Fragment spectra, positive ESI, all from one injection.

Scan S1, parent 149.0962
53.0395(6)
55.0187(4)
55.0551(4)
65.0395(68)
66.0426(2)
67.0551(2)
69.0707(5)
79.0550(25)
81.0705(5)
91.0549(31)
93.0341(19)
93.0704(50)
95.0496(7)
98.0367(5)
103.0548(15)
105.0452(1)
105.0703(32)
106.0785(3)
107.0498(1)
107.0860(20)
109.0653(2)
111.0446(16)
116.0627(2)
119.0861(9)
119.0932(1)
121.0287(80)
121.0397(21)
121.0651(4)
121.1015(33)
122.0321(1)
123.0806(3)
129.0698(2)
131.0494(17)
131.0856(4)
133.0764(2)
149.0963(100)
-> Composition C10H13O+; not identified further. Collision energy 27.5.
Assigned peaks: 149.0963 precursor | 131.0856 C10H11+ (H2O lost) | 121.1015 C9H13+ (CO lost) | 121.0651 C8H9O+ (C2H4 lost) | 119.0861 C9H11+ (CH2O lost) | 107.0860 C8H11+ (C2H2O lost) | 105.0703 C8H9+ (C2H4O lost) | 103.0548 C8H7+ (C2H6O lost) | 95.0496 C6H7O+ (C4H6 lost) | 93.0704 C7H9+ (C3H4O lost) | 93.0341 C6H5O+ (C4H8 lost) | 91.0549 C7H7+ (C3H6O lost) | 81.0705 C6H9+ (C4H4O lost) | 79.0550 C6H7+ (C4H6O lost) | 69.0707 C5H9+ (C5H4O lost) | 65.0395 C5H5+ (C5H8O lost) | 55.0551 C4H7+ (C6H6O lost) | 55.0187 C3H3O+ (C7H10 lost) | 53.0395 C4H5+ (C6H8O lost)

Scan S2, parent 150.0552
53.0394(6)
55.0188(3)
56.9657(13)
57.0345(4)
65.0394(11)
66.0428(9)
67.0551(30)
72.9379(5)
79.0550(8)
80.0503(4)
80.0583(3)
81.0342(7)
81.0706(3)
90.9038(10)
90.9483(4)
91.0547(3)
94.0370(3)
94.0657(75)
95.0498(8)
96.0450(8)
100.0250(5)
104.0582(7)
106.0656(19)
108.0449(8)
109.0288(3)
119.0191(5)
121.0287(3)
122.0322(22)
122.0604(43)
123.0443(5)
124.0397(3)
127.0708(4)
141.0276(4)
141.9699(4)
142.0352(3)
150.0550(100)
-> Likely formula C8H7NO2 ([M+H]+, ion C8H8NO2+). Collision energy 27.5.
Chance of each structure for C8H9NO3 [M+H-H2O]+: Pyridoxal, Cc1ncc(CO)c(C=O)c1O 0.10 | something else 0.90
Assigned peaks: 150.0550 precursor | 123.0443 C7H7O2+ (HCN lost) | 122.0604 C7H8NO+ (CO lost) | 109.0288 C6H5O2+ (C2H3N lost) | 108.0449 C6H6NO+ (C2H2O lost) | 106.0656 C7H8N+ (CO2 lost) | 96.0450 C5H6NO+ (C3H2O lost) | 95.0498 C6H7O+ (C2HNO lost) | 94.0657 C6H8N+ (C2O2 lost) | 91.0547 C7H7+ (CHNO2 lost) | 81.0342 C5H5O+ (C3H3NO lost) | 80.0503 C5H6N+ (C3H2O2 lost) | 79.0550 C6H7+ (C2HNO2 lost) | 67.0551 C5H7+ (C3HNO2 lost) | 65.0394 C5H5+ (C3H3NO2 lost) | 57.0345 C3H5O+ (C5H3NO lost) | 55.0188 C3H3O+ (C5H5NO lost) | 53.0394 C4H5+ (C4H3NO2 lost)

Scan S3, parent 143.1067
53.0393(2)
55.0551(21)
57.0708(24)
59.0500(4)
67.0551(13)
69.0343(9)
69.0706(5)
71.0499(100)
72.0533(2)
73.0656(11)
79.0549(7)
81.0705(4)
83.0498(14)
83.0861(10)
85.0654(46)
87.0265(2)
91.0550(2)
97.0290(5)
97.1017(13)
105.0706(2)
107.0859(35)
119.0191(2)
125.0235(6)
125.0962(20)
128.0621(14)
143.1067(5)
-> Likely formula C8H14O2 ([M+H]+, ion C8H15O2+). Collision energy 27.5.
Assigned peaks: 143.1067 precursor | 125.0962 C8H13O+ (H2O lost) | 107.0859 C8H11+ (2 H2O lost) | 97.1017 C7H13+ (CH2O2 lost) | 85.0654 C5H9O+ (C3H6O lost) | 83.0861 C6H11+ (C2H4O2 lost) | 83.0498 C5H7O+ (C3H8O lost) | 81.0705 C6H9+ (C2H6O2 lost) | 79.0549 C6H7+ (C2H8O2 lost) | 73.0656 C4H9O+ (C4H6O lost) | 71.0499 C4H7O+ (C4H8O lost) | 69.0706 C5H9+ (C3H6O2 lost) | 69.0343 C4H5O+ (C4H10O lost) | 67.0551 C5H7+ (C3H8O2 lost) | 57.0708 C4H9+ (C4H6O2 lost) | 55.0551 C4H7+ (C4H8O2 lost)

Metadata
Source given for the study: Nephrolepis auriculata
MS platform: Q Exactive
Project: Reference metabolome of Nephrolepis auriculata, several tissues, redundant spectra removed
